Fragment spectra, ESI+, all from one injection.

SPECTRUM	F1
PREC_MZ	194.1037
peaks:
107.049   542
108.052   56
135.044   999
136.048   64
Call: Unassigned. Eluted at 7.7 min.

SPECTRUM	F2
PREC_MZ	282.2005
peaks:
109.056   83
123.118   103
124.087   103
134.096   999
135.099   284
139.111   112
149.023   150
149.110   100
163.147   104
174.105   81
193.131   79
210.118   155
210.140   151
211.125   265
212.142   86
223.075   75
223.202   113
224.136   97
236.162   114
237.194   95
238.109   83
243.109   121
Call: Low-mass fragments fit 123.118 C9H15+. Tentative formulas, best first: C15H28N3S+ 0.10. Eluted at 12.2 min.

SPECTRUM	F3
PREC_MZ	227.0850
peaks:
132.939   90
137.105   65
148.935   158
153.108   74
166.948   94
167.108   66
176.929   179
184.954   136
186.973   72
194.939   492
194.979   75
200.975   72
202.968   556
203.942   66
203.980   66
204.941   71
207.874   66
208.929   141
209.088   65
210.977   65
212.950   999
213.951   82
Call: Best ion formula, uncertain: C10H15N2O2S+. Another ion of the same compound would help confirm this. Some main peaks are unassigned, so the spectrum may be mixed. Eluted at 7.9 min.

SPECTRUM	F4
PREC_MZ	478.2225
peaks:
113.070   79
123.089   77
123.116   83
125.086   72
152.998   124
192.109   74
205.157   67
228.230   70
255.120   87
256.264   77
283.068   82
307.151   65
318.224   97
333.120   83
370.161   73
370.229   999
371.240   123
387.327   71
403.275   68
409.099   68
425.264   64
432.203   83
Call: No annotation. Eluted at 12.8 min.

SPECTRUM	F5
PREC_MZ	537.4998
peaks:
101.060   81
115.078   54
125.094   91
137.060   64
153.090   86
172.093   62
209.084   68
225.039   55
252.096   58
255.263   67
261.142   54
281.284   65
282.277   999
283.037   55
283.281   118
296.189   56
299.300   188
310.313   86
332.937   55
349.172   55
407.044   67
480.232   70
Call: Tentative formulas, best first: C33H65N2O3+ 0.41. Eluted at 13.5 min.

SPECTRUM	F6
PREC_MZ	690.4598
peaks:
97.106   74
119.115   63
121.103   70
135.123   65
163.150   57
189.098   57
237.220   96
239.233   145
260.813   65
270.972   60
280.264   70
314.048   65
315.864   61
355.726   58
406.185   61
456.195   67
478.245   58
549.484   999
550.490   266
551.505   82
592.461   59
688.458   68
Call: Low-mass fragments fit 163.150 C12H19+, 121.103 C9H13+. Eluted at 14.3 min.

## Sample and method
Source given for the study: Colostethus panamansis
Instrument: maXis
This injection: setting: dorsal skin; extract: ethyl acetate; medium: R2A broth
Project: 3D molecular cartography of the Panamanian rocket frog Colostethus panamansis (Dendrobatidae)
